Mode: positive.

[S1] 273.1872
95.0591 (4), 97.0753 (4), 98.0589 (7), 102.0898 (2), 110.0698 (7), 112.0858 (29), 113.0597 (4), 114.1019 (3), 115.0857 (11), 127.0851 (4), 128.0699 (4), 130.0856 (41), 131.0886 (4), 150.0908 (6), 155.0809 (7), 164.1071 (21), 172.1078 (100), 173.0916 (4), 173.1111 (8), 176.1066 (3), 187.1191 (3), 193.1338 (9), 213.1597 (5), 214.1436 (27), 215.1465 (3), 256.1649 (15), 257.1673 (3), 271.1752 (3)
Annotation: Likely formula C12H24N4O3 ([M+H]+, ion C12H25N4O3+). Confidence 0.73. Retention time: 3.0 min.
Fragment ions: m/z 256.1649 C12H22N3O3+ (loss of NH3) | m/z 214.1436 C11H20NO3+ (loss of CH5N3) | m/z 213.1597 C11H21N2O2+ (loss of CH4N2O) | m/z 193.1338 C11H17N2O+ (loss of CH8N2O2) | m/z 172.1078 C7H14N3O2+ | m/z 164.1071 C10H14NO+ | m/z 155.0809 C7H11N2O2+ | m/z 150.0908 C9H12NO+ | m/z 130.0856 C6H12NO2+ | m/z 128.0699 C6H10NO2+ | m/z 115.0857 C5H11N2O+ | m/z 113.0597 C6H9O2+ | m/z 112.0858 C5H10N3+ | m/z 110.0698 C5H8N3+ | m/z 98.0589 C5H8NO+ | m/z 97.0753 C5H9N2+

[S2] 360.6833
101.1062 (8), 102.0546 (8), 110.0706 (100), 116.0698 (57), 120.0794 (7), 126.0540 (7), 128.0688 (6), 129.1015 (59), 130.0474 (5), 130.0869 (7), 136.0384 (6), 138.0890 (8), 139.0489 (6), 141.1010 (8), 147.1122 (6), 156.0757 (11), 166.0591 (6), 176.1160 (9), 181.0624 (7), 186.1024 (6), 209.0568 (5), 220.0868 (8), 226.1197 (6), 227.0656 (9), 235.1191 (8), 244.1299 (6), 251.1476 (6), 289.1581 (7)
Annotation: By mass alone: 116.0698 C5H10NO2+, 102.0546 C4H8NO2+, 101.1062 C5H13N2+. Formula: undetermined. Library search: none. Retention time: 3.1 min.

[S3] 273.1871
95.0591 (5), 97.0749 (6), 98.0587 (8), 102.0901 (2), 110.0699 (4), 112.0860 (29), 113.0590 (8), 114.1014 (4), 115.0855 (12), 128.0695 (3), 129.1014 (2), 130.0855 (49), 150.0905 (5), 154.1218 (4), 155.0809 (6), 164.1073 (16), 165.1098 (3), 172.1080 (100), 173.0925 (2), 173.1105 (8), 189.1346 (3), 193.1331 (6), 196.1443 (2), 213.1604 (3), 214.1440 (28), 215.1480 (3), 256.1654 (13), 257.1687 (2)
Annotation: Likely formula C12H24N4O3 ([M+H]+, ion C12H25N4O3+). Confidence 0.73. Retention time: 3.1 min.
Fragment ions: m/z 256.1654 C12H22N3O3+ (loss of NH3) | m/z 214.1440 C11H20NO3+ (loss of CH5N3) | m/z 193.1331 C11H17N2O+ (loss of CH8N2O2) | m/z 172.1080 C7H14N3O2+ | m/z 164.1073 C10H14NO+ | m/z 155.0809 C7H11N2O2+ | m/z 150.0905 C9H12NO+ | m/z 130.0855 C6H12NO2+ | m/z 115.0855 C5H11N2O+ | m/z 113.0590 C6H9O2+ | m/z 112.0860 C5H10N3+ | m/z 110.0699 C5H8N3+ | m/z 98.0587 C5H8NO+ | m/z 97.0749 C5H9N2+ | m/z 95.0591 C5H7N2+

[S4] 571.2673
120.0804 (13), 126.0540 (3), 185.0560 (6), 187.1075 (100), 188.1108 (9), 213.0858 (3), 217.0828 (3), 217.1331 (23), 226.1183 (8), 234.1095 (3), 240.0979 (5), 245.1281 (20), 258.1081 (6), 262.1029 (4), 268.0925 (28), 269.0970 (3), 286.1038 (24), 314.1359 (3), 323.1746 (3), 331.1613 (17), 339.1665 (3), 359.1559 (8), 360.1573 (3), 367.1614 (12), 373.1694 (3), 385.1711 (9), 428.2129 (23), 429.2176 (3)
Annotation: Best ion formula, uncertain: C24H39N6O10+. A better scan would help confirm this. Confidence 0.62. Retention time: 3.1 min.
Fragment ions: m/z 226.1183 C10H16N3O3+ | m/z 217.1331 C13H17N2O+ | m/z 187.1075 C8H15N2O3+

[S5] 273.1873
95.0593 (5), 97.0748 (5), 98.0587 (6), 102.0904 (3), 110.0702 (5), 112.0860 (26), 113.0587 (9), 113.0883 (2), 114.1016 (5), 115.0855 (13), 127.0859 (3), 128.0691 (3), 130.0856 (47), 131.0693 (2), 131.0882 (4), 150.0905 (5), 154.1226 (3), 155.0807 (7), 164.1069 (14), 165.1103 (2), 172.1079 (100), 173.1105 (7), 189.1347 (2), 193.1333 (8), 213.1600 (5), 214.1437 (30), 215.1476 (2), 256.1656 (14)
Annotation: [M+H]+ of C12H24N4O3; a weak lead is CCCCC(=O)NC(CCCN=C(N)N)C(=O)OC or something close to it. Likely class: Carboxylic acids and derivatives. Confidence 0.50. Retention time: 3.1 min.
Fragment ions: m/z 256.1656 C12H22N3O3+ (loss of NH3) | m/z 214.1437 C11H20NO3+ (loss of CH5N3) | m/z 213.1600 C11H21N2O2+ (loss of CH4N2O) | m/z 193.1333 C11H17N2O+ (loss of CH8N2O2) | m/z 172.1079 C7H14N3O2+ | m/z 164.1069 C10H14NO+ | m/z 155.0807 C7H11N2O2+ | m/z 150.0905 C9H12NO+ | m/z 130.0856 C6H12NO2+ | m/z 115.0855 C5H11N2O+ | m/z 114.1016 C5H12N3+ | m/z 113.0587 C6H9O2+ | m/z 112.0860 C5H10N3+ | m/z 110.0702 C5H8N3+ | m/z 98.0587 C5H8NO+ | m/z 97.0748 C5H9N2+ | m/z 95.0593 C5H7N2+
Structure candidates for C12H24N4O3 [M+H]+, most likely first: CCCCC(=O)NC(CCCN=C(N)N)C(=O)OC (0.28) | none of these (0.72)

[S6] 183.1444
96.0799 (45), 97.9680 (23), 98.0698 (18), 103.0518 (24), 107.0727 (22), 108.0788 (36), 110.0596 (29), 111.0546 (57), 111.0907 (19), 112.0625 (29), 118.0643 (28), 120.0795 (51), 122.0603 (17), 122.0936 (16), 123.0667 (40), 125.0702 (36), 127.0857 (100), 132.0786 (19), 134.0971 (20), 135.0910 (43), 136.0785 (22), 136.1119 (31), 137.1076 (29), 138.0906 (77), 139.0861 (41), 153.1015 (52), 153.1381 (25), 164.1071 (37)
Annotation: Formula: undetermined. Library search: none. Retention time: 3.2 min.

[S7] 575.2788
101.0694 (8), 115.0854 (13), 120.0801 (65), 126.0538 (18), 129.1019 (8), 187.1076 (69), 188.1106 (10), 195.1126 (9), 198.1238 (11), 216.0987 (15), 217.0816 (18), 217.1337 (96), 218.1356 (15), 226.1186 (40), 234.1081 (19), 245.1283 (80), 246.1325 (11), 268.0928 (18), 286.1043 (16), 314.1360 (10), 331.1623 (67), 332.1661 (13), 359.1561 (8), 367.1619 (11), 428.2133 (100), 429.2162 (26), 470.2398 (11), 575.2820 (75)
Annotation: Likely NC(=O)CCC(NC(=O)C1CCCN1C(=O)C1CCCN1C(=O)C(N)Cc1ccccc1)C(=O)NC(CO)C(=O)O or a close isomer (C27H38N6O8, [M+H]+). Confidence 0.75. Retention time: 3.2 min.
Fragment ions: m/z 575.2820 C27H39N6O8+ precursor | m/z 470.2398 C24H32N5O5+ | m/z 234.1081 C8H16N3O5+ | m/z 226.1186 C10H16N3O3+ | m/z 217.1337 C13H17N2O+ | m/z 198.1238 C9H16N3O2+ | m/z 195.1126 C10H15N2O2+ | m/z 187.1076 C8H15N2O3+ | m/z 129.1019 C6H13N2O+ | m/z 126.0538 C6H8NO2+ | m/z 115.0854 C5H11N2O+ | m/z 101.0694 C4H9N2O+
Structure candidates for C27H38N6O8 [M+H]+, most likely first: NC(=O)CCC(NC(=O)C1CCCN1C(=O)C1CCCN1C(=O)C(N)Cc1ccccc1)C(=O)NC(CO)C(=O)O (0.75) | none of these (0.25)

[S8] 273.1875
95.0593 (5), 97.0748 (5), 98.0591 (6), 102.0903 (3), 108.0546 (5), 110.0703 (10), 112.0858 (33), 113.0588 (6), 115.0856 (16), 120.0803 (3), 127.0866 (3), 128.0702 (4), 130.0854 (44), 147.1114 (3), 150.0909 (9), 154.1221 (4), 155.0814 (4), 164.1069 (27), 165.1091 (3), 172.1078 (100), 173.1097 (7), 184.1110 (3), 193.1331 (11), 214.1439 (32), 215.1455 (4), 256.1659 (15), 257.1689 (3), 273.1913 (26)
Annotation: Likely formula C12H24N4O3 ([M+H]+, ion C12H25N4O3+). Confidence 0.73. Retention time: 3.2 min.
Fragment ions: m/z 273.1913 C12H25N4O3+ precursor | m/z 256.1659 C12H22N3O3+ (loss of NH3) | m/z 214.1439 C11H20NO3+ (loss of CH5N3) | m/z 193.1331 C11H17N2O+ (loss of CH8N2O2) | m/z 172.1078 C7H14N3O2+ | m/z 164.1069 C10H14NO+ | m/z 155.0814 C7H11N2O2+ | m/z 154.1221 C9H16NO+ | m/z 150.0909 C9H12NO+ | m/z 130.0854 C6H12NO2+ | m/z 115.0856 C5H11N2O+ | m/z 113.0588 C6H9O2+ | m/z 112.0858 C5H10N3+ | m/z 110.0703 C5H8N3+ | m/z 108.0546 C5H6N3+ | m/z 98.0591 C5H8NO+ | m/z 97.0748 C5H9N2+ | m/z 95.0593 C5H7N2+

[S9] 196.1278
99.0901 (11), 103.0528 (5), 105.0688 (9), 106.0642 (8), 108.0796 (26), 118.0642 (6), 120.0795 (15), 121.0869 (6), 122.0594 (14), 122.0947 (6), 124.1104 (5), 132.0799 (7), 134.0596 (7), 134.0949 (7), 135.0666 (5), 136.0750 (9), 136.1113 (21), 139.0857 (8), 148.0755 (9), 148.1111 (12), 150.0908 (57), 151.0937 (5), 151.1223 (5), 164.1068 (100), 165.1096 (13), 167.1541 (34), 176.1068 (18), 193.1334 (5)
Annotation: Formula: undetermined. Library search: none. Retention time: 3.2 min.

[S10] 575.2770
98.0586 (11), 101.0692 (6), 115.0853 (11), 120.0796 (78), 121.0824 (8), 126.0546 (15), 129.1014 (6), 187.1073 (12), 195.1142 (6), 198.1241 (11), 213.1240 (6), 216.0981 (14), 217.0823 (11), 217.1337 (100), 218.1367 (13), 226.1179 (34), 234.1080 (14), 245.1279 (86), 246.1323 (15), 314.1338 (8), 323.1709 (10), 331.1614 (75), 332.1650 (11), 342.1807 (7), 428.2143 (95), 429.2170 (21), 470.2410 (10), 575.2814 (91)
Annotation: Likely NC(=O)CCC(NC(=O)C1CCCN1C(=O)C1CCCN1C(=O)C(N)Cc1ccccc1)C(=O)NC(CO)C(=O)O or a close isomer (C27H38N6O8, [M+H]+). Likely class: Polypeptides. Confidence 0.76. Retention time: 3.2 min.
Fragment ions: m/z 575.2814 C27H39N6O8+ precursor | m/z 470.2410 C24H32N5O5+ | m/z 245.1279 C14H17N2O2+ | m/z 234.1080 C8H16N3O5+ | m/z 226.1179 C10H16N3O3+ | m/z 217.1337 C13H17N2O+ | m/z 195.1142 C15H15+ | m/z 187.1073 C8H15N2O3+ | m/z 129.1014 C6H13N2O+ | m/z 126.0546 C6H8NO2+ | m/z 115.0853 C5H11N2O+ | m/z 98.0586 C5H8NO+
Structure candidates for C27H38N6O8 [M+H]+, most likely first: NC(=O)CCC(NC(=O)C1CCCN1C(=O)C1CCCN1C(=O)C(N)Cc1ccccc1)C(=O)NC(CO)C(=O)O (0.76) | none of these (0.24)

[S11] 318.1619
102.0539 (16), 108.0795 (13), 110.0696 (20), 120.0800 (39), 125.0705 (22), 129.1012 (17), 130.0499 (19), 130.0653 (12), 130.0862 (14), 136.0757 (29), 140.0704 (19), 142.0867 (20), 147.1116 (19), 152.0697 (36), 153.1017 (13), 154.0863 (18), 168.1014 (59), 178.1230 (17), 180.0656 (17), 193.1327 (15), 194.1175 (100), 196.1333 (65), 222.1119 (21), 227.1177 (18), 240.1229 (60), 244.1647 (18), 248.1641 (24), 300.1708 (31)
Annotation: Best ion formula, uncertain: C13H24N3O6+. The call may need more than this one scan. Confidence 0.74. Retention time: 3.2 min.
Fragment ions: m/z 244.1647 C11H22N3O3+ (loss of C2H2O3) | m/z 240.1229 C12H18NO4+ (loss of CH6N2O2) | m/z 222.1119 C12H16NO3+ (loss of CH8N2O3) | m/z 196.1333 C11H18NO2+ | m/z 194.1175 C11H16NO2+ | m/z 193.1327 C11H17N2O+ | m/z 178.1230 C11H16NO+ | m/z 168.1014 C9H14NO2+ | m/z 154.0863 C8H12NO2+ | m/z 153.1017 C8H13N2O+ | m/z 152.0697 C8H10NO2+ | m/z 147.1116 C6H15N2O2+ | m/z 142.0867 C7H12NO2+ | m/z 140.0704 C7H10NO2+ | m/z 136.0757 C8H10NO+ | m/z 130.0862 C6H12NO2+ | m/z 130.0653 C9H8N+ | m/z 130.0499 C5H8NO3+ | m/z 129.1012 C6H13N2O+ | m/z 125.0705 C6H9N2O+ | m/z 110.0696 C5H8N3+ | m/z 108.0795 C7H10N+ | m/z 102.0539 C4H8NO2+

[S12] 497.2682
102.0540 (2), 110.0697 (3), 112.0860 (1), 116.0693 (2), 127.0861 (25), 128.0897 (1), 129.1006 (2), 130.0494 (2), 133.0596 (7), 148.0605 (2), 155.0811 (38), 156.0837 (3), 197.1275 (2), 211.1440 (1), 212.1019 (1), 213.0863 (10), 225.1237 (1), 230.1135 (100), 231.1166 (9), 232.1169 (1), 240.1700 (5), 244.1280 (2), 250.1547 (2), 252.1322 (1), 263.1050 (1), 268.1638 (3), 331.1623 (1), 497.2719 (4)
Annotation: [M+H]+ of C22H36N6O7; a weak lead is CCC(C)C(NC(=O)C1CCCN1C(=O)CN)C(=O)N1CCCC1C(=O)NC(CC(N)=O)C(=O)O or something close to it. Likely class: Polypeptides. Confidence 0.52. Retention time: 3.2 min.
Fragment ions: m/z 497.2719 C22H37N6O7+ precursor | m/z 240.1700 C12H22N3O2+ | m/z 155.0811 C7H11N2O2+ | m/z 133.0596 C4H9N2O3+ | m/z 127.0861 C6H11N2O+
Structure candidates for C22H36N6O7 [M+H]+, most likely first: CCC(C)C(NC(=O)C1CCCN1C(=O)CN)C(=O)N1CCCC1C(=O)NC(CC(N)=O)C(=O)O (0.30) | CC(C)CC(NC(=O)C1CCCN1C(=O)CN)C(=O)N1CCCC1C(=O)NC(CC(N)=O)C(=O)O (in silico) (0.10) | none of these (0.60)

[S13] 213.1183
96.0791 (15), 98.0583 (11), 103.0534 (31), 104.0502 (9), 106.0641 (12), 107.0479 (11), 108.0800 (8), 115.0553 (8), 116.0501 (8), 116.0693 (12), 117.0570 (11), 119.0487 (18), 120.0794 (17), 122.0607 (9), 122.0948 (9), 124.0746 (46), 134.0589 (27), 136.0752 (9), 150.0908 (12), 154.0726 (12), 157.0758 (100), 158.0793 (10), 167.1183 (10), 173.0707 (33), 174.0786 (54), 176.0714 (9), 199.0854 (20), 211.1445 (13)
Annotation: By mass alone: 116.0693 C5H10NO2+. Formula: undetermined. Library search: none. Retention time: 3.3 min.

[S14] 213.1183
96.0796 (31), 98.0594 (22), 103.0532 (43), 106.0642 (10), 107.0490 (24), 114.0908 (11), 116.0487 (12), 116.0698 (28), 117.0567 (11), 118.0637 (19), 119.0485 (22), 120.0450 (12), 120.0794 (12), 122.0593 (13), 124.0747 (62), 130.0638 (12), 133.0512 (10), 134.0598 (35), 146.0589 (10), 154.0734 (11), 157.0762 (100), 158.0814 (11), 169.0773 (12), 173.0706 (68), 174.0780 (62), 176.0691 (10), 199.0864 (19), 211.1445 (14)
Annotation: By mass alone: 116.0698 C5H10NO2+. Formula: undetermined. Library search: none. Retention time: 3.3 min.

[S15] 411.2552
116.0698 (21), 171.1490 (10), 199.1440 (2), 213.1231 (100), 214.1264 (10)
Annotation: Likely CC(C)C(N)C(=O)NC(C(=O)N1CCCC1C(=O)N1CCCC1C(=O)O)C(C)C or a close isomer (C20H34N4O5, [M+H]+). Likely class: Polypeptides. Confidence 0.78. Retention time: 3.3 min.
Fragment ions: m/z 213.1231 C10H17N2O3+ | m/z 171.1490 C9H19N2O+ | m/z 116.0698 C5H10NO2+
Structure candidates for C20H34N4O5 [M+H]+, most likely first: CC(C)C(N)C(=O)NC(C(=O)N1CCCC1C(=O)N1CCCC1C(=O)O)C(C)C (0.78) | none of these (0.22)

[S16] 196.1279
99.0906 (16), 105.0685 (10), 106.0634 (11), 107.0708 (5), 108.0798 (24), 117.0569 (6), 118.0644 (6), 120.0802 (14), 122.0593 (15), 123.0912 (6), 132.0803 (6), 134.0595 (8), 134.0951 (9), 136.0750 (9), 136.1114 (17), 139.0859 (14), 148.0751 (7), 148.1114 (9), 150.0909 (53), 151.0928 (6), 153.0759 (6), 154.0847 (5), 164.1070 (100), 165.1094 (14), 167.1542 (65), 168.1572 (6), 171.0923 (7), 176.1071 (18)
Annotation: Formula: undetermined. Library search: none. Retention time: 3.3 min.

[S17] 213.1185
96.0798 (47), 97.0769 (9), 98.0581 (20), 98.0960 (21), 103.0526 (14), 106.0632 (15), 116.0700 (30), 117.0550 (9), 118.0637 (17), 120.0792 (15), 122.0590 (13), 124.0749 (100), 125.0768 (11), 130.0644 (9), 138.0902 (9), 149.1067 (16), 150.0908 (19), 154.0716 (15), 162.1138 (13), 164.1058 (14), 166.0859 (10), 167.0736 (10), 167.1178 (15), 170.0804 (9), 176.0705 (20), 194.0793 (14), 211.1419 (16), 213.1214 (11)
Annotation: By mass alone: 116.0700 C5H10NO2+, 98.0960 C6H12N+, 97.0769 C5H9N2+. Formula: undetermined. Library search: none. Retention time: 3.4 min.

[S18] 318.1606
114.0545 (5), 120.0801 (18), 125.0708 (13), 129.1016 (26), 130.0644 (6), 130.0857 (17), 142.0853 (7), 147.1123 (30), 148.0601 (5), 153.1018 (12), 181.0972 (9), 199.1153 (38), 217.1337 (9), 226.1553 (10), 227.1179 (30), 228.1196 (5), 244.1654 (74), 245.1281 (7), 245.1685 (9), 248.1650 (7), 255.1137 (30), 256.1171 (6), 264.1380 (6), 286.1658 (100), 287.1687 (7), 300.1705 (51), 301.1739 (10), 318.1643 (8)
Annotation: Best ion formula, uncertain: C13H24N3O6+. The call may need more than this one scan. Retention time: 3.4 min.

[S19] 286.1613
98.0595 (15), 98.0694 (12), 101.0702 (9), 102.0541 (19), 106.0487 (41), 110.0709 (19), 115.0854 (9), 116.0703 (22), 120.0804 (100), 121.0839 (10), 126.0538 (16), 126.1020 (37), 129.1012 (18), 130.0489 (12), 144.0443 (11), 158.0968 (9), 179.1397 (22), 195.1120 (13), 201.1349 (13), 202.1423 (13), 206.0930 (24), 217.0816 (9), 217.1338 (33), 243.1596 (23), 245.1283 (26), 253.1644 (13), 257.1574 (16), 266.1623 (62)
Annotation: By mass alone: 116.0703 C5H10NO2+, 115.0854 C5H11N2O+, 106.0487 C3H8NO3+, 102.0541 C4H8NO2+, 101.0702 C4H9N2O+. Formula: undetermined. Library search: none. Retention time: 3.4 min.

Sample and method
Species: Photorhabdus or Xenorhabdus
Mass spectrometer: impact
Preparation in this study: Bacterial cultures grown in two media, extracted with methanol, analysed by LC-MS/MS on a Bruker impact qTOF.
Material: bacterial culture extract
Extract: methanol
Method: Bruker impact qTOF LC-MS/MS
Study: PhotoXeno Thai screen
